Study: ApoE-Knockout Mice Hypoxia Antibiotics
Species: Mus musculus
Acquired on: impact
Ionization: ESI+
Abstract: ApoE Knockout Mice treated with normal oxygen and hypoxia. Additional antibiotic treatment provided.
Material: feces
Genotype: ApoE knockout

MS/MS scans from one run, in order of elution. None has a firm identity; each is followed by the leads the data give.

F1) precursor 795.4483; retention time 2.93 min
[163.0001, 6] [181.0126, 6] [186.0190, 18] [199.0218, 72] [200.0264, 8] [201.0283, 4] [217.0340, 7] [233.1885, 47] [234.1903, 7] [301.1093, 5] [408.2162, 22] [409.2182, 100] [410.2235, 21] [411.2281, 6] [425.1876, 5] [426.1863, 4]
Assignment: Ion formula probably C40H68NaO14+. Confidence 0.84.
Fragment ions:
  m/z 408.2162 C22H32O7+•
  m/z 233.1885 C14H26NaO+
  m/z 217.0340 C8H9O7+
  m/z 199.0218 C6H8NaO6+
  m/z 181.0126 C8H5O5+
  m/z 163.0001 C6H4NaO4+

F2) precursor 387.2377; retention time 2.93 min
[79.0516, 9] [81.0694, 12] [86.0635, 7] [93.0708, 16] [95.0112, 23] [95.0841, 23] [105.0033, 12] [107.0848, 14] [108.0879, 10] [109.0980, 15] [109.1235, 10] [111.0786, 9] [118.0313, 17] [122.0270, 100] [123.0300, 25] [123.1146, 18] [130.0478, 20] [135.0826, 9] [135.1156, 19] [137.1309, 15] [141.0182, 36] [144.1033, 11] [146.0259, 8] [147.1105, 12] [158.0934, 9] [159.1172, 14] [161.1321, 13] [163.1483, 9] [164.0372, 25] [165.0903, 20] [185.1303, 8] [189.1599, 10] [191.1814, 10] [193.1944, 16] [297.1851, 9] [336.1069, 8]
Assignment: Ion formula probably C20H35O7+. Much of the strong signal is not assigned to this ion.

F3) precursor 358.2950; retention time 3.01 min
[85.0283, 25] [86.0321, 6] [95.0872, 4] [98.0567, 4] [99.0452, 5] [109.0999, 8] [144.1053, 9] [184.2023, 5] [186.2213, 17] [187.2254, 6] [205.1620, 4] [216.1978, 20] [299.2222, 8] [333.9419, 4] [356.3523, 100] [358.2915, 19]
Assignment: Ion formula probably C20H40NO4+. A better scan would help confirm this.

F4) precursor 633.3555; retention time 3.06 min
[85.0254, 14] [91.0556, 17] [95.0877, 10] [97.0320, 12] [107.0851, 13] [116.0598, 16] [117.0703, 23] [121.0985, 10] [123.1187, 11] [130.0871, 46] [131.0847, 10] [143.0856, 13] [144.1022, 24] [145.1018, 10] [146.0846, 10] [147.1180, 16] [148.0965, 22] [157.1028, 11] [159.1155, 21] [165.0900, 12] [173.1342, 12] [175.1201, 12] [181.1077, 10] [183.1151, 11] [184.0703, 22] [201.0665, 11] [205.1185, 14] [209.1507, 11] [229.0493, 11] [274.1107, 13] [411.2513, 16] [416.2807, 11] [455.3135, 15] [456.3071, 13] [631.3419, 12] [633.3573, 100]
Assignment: Small ions: 148.0965 C6H14NO3+, 145.1018 C11H13+, 144.1022 C7H14NO2+, 143.0856 C11H11+, 131.0847 C10H11+, 130.0871 C6H12NO2+, 117.0703 C9H9+, 107.0851 C8H11+. Formula: undetermined. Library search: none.

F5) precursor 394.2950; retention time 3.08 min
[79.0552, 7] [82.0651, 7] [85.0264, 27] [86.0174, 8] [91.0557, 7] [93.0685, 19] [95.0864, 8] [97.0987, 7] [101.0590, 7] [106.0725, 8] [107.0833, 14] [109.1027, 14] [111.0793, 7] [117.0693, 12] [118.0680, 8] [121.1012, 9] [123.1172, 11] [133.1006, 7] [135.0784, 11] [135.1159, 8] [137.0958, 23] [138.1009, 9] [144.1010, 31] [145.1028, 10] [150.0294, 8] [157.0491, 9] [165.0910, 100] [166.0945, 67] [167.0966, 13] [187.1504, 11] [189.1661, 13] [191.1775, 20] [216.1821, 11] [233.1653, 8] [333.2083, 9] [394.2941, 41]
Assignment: Ion formula probably C23H40NO4+.

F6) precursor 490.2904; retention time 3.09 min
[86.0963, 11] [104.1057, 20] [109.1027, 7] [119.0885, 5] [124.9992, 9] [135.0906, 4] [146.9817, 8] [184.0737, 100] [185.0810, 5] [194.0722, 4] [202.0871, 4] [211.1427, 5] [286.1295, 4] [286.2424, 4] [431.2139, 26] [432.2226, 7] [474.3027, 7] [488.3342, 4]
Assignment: Ion formula probably C22H46NNaO7P+. Confidence 0.81.
Fragment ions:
  m/z 202.0871 C12H12NO2+
  m/z 185.0810 C9H13O4+
  m/z 146.9817 C2H5NaO4P+
  m/z 86.0963 C5H12N+

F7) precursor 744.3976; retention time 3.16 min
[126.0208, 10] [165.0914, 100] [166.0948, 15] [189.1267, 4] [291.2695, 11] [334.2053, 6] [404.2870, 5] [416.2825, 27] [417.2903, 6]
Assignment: C37H62NO12S+; most likely C37H61NO12S as [M+H]+. No structure assigned. Confidence 0.88.
Ranked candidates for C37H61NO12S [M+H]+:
  Cc1c(C)c2c(c(C)c1OC1OC(C(=O)O)C(O)C(O)C1O)CCC(C)(CCCC(C)CCCC(C)CCCC(C)C(=O)NCCS(=O)(=O)O)O2 (in silico) 21%
  none of these 79%
Fragment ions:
  m/z 416.2825 C22H42NO4S+
  m/z 334.2053 C16H32NO4S+
  m/z 291.2695 C20H35O+
  m/z 189.1267 C13H17O+
  m/z 165.0914 C10H13O2+

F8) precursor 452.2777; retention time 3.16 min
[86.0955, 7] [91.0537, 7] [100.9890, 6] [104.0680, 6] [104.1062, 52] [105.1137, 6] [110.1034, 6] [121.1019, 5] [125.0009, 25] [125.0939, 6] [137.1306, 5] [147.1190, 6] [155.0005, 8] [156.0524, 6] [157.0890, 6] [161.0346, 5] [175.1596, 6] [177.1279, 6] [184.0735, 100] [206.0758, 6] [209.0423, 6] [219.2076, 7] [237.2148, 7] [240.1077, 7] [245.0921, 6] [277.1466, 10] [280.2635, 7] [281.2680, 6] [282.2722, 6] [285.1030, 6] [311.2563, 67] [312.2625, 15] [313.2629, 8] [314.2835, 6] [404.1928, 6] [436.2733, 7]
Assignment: Ion formula probably C21H43NO7P+. Likely class: Glycerophospholipids. Confidence 0.90.
Fragment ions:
  m/z 311.2563 C19H35O3+ (C2H8NO4P lost)
  m/z 280.2635 C18H34NO+ (C3H9O6P lost)
  m/z 184.0735 C5H15NO4P+
  m/z 177.1279 C12H17O+
  m/z 121.1019 C9H13+
  m/z 104.1062 C5H14NO+
  m/z 91.0537 C7H7+
  m/z 86.0955 C5H12N+

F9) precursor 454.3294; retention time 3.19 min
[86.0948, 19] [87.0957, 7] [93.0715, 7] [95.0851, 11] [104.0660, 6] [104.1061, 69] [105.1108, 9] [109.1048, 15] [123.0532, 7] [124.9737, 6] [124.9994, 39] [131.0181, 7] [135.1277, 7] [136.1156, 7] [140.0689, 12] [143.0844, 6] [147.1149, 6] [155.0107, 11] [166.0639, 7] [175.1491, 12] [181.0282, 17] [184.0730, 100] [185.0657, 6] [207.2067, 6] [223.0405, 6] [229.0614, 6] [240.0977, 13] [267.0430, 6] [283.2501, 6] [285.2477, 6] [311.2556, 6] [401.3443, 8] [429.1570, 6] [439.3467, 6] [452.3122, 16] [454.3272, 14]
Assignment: Likely the lipid LPC O-14:0 (C22H48NO6P, [M+H]+). Confidence 0.76.
Fragment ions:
  m/z 454.3272 C22H49NO6P+ (precursor)
  m/z 184.0730 C5H15NO4P+
  m/z 155.0107 C3H8O5P+
  m/z 124.9994 C2H6O4P+
  m/z 104.1061 C5H14NO+
  m/z 95.0851 C7H11+

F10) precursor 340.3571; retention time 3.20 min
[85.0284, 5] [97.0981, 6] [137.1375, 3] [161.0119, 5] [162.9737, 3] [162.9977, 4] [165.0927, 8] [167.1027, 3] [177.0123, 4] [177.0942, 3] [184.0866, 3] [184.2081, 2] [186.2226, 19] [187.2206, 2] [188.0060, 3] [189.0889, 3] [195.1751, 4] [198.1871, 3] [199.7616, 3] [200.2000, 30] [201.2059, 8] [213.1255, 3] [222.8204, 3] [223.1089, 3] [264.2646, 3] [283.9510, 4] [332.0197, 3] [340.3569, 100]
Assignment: Ion formula probably C22H46NO+.

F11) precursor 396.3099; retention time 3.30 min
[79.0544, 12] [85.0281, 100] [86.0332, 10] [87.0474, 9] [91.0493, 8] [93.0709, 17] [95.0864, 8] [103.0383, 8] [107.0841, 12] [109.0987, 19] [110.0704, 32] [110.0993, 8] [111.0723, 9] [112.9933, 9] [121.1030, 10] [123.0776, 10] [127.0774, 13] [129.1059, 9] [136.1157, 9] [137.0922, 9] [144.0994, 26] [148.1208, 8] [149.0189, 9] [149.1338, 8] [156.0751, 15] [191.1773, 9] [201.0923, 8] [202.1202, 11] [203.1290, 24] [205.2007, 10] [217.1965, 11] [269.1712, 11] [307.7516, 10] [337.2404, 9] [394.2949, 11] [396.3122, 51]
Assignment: Ion formula probably C23H42NO4+.

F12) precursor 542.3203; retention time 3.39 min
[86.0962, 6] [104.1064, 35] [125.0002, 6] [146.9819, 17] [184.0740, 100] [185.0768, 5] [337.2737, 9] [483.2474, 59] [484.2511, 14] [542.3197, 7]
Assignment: Ion formula probably C26H50NNaO7P+. Confidence 0.87.
Fragment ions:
  m/z 542.3197 C26H50NNaO7P+ (precursor)
  m/z 483.2474 C23H41NaO7P+ (C3H9N lost)
  m/z 337.2737 C21H37O3+
  m/z 146.9819 C2H5NaO4P+
  m/z 104.1064 C5H14NO+
  m/z 86.0962 C5H12N+

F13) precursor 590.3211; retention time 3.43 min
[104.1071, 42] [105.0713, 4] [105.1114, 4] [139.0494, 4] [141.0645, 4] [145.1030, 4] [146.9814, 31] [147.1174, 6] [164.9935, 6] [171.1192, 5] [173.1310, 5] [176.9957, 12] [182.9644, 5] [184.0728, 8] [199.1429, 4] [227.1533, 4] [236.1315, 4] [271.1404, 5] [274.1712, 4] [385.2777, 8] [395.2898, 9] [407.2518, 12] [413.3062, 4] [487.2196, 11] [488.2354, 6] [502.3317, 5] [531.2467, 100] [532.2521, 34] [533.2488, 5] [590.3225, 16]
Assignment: Tentatively the lipid LPC 22:6 (C30H50NO7P, [M+Na]+). Confidence 0.59.
Fragment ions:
  m/z 590.3225 C30H50NNaO7P+ (precursor)
  m/z 531.2467 C27H41NaO7P+ (C3H9N lost)
  m/z 502.3317 C26H49NO6P+ (C4HNaO lost)
  m/z 487.2196 C25H37NaO6P+ (C5H13NO lost)
  m/z 413.3062 C27H41O3+ (C3H9NNaO4P lost)
  m/z 147.1174 C11H15+
  m/z 146.9814 C2H5NaO4P+
  m/z 104.1071 C5H14NO+

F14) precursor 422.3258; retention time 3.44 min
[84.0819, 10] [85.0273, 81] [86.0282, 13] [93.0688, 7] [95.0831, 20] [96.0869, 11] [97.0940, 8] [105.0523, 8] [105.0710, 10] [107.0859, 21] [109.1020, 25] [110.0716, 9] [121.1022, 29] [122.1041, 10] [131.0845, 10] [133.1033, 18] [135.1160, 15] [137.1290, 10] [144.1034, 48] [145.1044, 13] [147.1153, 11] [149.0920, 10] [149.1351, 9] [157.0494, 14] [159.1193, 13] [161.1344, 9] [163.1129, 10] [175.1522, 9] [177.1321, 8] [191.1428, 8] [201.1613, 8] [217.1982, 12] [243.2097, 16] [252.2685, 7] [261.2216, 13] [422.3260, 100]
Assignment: Composition C25H44NO4+; not identified further. A better scan would help confirm this.

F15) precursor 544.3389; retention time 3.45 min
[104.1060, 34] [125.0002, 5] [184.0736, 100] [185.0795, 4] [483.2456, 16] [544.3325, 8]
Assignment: Likely the lipid LPC 20:4 (C28H50NO7P, [M+H]+). Confidence 0.85.
Fragment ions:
  m/z 184.0736 C5H15NO4P+
  m/z 125.0002 C2H6O4P+
  m/z 104.1060 C5H14NO+
